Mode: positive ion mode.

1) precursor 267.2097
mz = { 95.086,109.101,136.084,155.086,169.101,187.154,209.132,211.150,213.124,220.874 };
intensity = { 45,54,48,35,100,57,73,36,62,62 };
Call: Ion formula probably C20H27+. Much of the strong signal is not assigned to this ion. RT 534 s.

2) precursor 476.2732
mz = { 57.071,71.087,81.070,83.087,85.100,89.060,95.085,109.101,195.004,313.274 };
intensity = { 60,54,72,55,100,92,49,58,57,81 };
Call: Tentatively the lipid LPE 16:0 (C21H44NO7P, [M+Na]+). RT 544 s.
Peak formulas, by exact mass: 81.070: C6H9+ | 85.100: C6H13+ | 89.060: C4H9O2+ | 95.085: C7H11+ | 109.101: C8H13+ | 195.004: C3H9NaO6P+ | 313.274: C19H37O3+

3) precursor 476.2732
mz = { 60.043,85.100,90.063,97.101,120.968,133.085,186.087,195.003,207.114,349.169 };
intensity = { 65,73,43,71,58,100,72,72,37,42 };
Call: Composition C21H44NNaO7P+; not identified further. This scan alone may not settle the call. RT 546 s.

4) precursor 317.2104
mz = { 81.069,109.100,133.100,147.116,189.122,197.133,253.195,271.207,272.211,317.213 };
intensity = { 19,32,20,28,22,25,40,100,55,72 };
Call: C20H29O3+; most likely C20H28O3 as [M+H]+. No structure assigned. RT 537 s.

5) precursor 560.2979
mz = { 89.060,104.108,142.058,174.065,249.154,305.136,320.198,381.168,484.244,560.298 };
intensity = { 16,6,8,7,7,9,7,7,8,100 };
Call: By mass alone: 89.060 C4H9O2+. No formula scored well. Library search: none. RT 544 s.

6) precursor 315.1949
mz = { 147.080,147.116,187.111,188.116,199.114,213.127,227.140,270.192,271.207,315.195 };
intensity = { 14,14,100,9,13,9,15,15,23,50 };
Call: [M+H]+ of C20H26O3; probably CC(C)c1ccc2c(c1)C(=O)CC1C(C)(C(=O)O)CCCC21C or a near isomer. RT 545 s.
Structure candidates for C20H26O3 [M+H]+, most likely first: CC(C)c1ccc2c(c1)C(=O)CC1C(C)(C(=O)O)CCCC21C (0.43) | not listed (0.57)
Peak formulas, by exact mass: 147.080: C10H11O+ | 147.116: C11H15+ | 187.111: C13H15O+ | 213.127: C15H17O+ | 271.207: C19H27O+ loss of CO2 | 315.195: C20H27O3+ (precursor)

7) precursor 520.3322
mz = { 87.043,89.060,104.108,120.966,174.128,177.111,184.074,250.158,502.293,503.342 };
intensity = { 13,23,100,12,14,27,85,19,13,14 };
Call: By mass alone: 174.128 C12H16N+, 104.108 C5H14NO+, 89.060 C4H9O2+. No formula scored well. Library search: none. RT 535 s.

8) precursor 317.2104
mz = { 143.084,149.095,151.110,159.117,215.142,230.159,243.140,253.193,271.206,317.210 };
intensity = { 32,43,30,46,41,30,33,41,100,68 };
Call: C20H29O3+; most likely C20H28O3 as [M+H]+. No structure assigned. RT 543 s.

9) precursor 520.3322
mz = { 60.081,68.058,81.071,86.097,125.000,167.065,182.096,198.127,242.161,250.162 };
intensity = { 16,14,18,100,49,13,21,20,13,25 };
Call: Ion formula probably C22H50NO12+. This scan alone may not settle the call. RT 535 s.
Peak formulas, by exact mass: 182.096: C13H12N+ | 198.127: C14H16N+

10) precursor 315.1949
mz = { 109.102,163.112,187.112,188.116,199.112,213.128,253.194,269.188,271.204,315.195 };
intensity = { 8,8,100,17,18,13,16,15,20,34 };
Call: C20H27O3+; most likely C20H26O3 as [M+H]+. No structure assigned. This scan alone may not settle the call. RT 538 s.
Structure candidates, most likely first: CC(C)c1ccc2c(c1)C(=O)CC1C(C)(C(=O)O)CCCC21C as [M+H]+ (0.22) | CC(C)c1ccc2c(c1)C(=O)CC1C(C)(OC=O)CCCC21C as [M+H]+ (0.11) | 12-Oxograndiflorenic acid, C=C1CC23CCC4C(C)(C(=O)O)CCCC4(C)C2=CC(=O)C1C3 as [M+H]+ (0.04) | CC(C)c1ccc2c(c1)C(OO)CC1C(C)(C(=O)O)CCCC21C as [M+H-H2O]+ (0.03) | not listed (0.60)
Peak formulas, by exact mass: 109.102: C8H13+ | 163.112: C11H15O+ | 187.112: C13H15O+ | 199.112: C14H15O+ | 213.128: C15H17O+ | 315.195: C20H27O3+ (precursor)

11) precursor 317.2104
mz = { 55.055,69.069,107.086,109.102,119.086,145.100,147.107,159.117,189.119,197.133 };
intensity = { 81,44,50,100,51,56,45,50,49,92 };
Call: C20H29O3+; most likely C20H28O3 as [M+H]+. No structure assigned. RT 536 s.
Peak formulas, by exact mass: 55.055: C4H7+ | 107.086: C8H11+ | 109.102: C8H13+ | 119.086: C9H11+ | 159.117: C12H15+ | 197.133: C15H17+

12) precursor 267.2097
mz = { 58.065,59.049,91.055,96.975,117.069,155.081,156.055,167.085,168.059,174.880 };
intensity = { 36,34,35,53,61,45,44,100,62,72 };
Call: Ion formula probably C20H27+. This scan alone may not settle the call. Much of the strong signal is not assigned to this ion. RT 534 s.

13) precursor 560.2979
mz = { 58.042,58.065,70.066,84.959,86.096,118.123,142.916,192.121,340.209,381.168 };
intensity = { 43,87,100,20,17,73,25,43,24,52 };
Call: By mass alone: 118.123 C6H16NO+, 86.096 C5H12N+, 70.066 C4H8N+, 58.065 C3H8N+. No formula scored well. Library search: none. RT 544 s.

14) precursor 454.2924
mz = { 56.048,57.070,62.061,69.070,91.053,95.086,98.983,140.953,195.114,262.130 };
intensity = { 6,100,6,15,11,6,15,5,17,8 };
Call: Ion formula probably C21H45NO7P+. This scan alone may not settle the call. RT 545 s.
Peak formulas, by exact mass: 57.070: C4H9+ | 62.061: C2H8NO+ | 69.070: C5H9+ | 95.086: C7H11+ | 195.114: C8H20O3P+

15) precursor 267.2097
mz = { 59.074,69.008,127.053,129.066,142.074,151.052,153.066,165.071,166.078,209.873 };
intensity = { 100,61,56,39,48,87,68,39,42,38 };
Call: Ion formula probably C20H27+. This scan alone may not settle the call. Much of the strong signal is not assigned to this ion. RT 534 s.

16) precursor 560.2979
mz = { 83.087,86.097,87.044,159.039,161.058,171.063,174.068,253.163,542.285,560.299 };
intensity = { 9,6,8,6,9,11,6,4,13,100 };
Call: By mass alone: 87.044 C4H7O2+, 86.097 C5H12N+. No formula scored well. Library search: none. RT 536 s.

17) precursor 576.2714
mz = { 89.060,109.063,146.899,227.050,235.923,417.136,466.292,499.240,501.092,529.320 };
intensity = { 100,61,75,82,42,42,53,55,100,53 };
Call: By mass alone: 89.060 C4H9O2+. No formula scored well. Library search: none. RT 537 s.

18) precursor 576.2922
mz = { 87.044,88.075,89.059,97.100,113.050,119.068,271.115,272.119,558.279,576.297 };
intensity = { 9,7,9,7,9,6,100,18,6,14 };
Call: By mass alone: 89.059 C4H9O2+, 87.044 C4H7O2+. No formula scored well. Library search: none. RT 534 s.

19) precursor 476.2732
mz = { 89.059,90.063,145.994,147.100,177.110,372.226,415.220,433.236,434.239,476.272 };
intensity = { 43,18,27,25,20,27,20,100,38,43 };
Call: Composition C21H44NNaO7P+; not identified further. RT 546 s.

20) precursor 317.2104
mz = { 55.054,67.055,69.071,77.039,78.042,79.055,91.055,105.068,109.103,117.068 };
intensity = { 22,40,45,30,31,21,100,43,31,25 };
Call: Composition C20H29O3+; not identified further. RT 545 s.

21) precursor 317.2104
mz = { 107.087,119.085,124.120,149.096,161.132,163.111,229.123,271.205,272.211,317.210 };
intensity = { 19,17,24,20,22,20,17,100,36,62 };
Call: Mass differences fit CH2O2 to 271.205. By mass alone: 149.096 C10H13O+. No formula scored well. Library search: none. RT 539 s.

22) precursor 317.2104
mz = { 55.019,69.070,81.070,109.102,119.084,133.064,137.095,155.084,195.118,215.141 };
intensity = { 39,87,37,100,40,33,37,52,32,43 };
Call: C20H29O3+; most likely C20H28O3 as [M+H]+. No structure assigned. RT 537 s.

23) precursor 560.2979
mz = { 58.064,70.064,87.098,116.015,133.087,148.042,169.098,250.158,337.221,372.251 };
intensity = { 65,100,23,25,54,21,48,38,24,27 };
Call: By mass alone: 169.098 C8H13N2O2+. No formula scored well. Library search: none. RT 542 s.

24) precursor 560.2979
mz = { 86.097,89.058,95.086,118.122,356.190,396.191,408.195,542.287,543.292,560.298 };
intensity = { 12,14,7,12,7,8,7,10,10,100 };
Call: By mass alone: 118.122 C6H16NO+, 95.086 C7H11+, 86.097 C5H12N+. No formula scored well. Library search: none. RT 542 s.

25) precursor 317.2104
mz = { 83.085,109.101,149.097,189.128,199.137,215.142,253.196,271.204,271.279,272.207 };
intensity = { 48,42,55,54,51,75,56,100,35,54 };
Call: C20H29O3+; most likely C20H28O3 as [M+H]+. No structure assigned. RT 546 s.

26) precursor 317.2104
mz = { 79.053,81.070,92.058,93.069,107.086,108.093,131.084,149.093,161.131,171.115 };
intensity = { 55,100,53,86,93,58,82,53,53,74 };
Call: By mass alone: 107.086 C8H11+, 81.070 C6H9+. No formula scored well. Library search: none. RT 546 s.

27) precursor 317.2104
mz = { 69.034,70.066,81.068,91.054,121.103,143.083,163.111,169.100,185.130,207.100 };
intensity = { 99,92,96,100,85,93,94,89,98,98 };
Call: By mass alone: 69.034 C4H5O+. No formula scored well. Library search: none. RT 543 s.

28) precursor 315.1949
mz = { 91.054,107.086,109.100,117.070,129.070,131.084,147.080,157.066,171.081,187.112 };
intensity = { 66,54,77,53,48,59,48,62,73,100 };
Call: C20H27O3+; most likely C20H26O3 as [M+H]+. No structure assigned. RT 539 s.
Structure candidates for C20H26O3 [M+H]+, most likely first: CC(C)c1ccc2c(c1)C(=O)CC1C(C)(C(=O)O)CCCC21C (0.20) | C=CCOc1ccc2c(c1)C1(C)CCCC(C)(C(=O)O)C1CC2 (0.03) | not listed (0.77)
Peak formulas, by exact mass: 91.054: C7H7+ | 107.086: C8H11+ | 117.070: C9H9+ | 129.070: C10H9+ | 147.080: C10H11O+ | 157.066: C11H9O+ | 171.081: C12H11O+ | 187.112: C13H15O+

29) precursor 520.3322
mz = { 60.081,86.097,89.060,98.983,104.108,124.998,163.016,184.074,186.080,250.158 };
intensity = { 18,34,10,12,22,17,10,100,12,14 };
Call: By mass alone: 104.108 C5H14NO+, 89.060 C4H9O2+, 86.097 C5H12N+, 60.081 C3H10N+. No formula scored well. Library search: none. RT 535 s.

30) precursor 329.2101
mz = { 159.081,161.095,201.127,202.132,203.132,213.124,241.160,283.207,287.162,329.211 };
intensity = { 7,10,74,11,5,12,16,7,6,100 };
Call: Composition C21H29O3+; not identified further. This scan alone may not settle the call. RT 544 s.
Peak formulas, by exact mass: 159.081: C11H11O+ | 201.127: C14H17O+ | 241.160: C17H21O+ loss of C4H8O2 | 283.207: C20H27O+ loss of CH2O2 | 329.211: C21H29O3+ (precursor)

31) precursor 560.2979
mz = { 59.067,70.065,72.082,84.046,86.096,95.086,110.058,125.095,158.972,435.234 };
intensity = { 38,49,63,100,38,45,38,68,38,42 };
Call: By mass alone: 95.086 C7H11+, 86.096 C5H12N+, 70.065 C4H8N+. No formula scored well. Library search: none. RT 540 s.

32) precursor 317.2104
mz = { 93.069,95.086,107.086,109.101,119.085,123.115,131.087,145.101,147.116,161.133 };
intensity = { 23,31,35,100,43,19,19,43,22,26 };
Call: By mass alone: 161.133 C12H17+, 145.101 C11H13+, 119.085 C9H11+, 109.101 C8H13+, 107.086 C8H11+, 95.086 C7H11+. No formula scored well. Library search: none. RT 539 s.

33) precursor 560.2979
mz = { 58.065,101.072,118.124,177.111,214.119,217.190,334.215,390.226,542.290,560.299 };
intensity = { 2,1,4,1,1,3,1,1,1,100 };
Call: Mass differences fit H2O to 542.290. By mass alone: 58.065 C3H8N+. No formula scored well. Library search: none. RT 538 s.

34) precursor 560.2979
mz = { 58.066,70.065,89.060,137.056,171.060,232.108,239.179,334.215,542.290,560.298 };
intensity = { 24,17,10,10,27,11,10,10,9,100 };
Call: Mass differences fit H2O to 542.290. By mass alone: 89.060 C4H9O2+, 70.065 C4H8N+. No formula scored well. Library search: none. RT 540 s.

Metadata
Organism: Tolypocladium inflatum
Acquired on: 6545 Q-TOF LC/MS
Preparation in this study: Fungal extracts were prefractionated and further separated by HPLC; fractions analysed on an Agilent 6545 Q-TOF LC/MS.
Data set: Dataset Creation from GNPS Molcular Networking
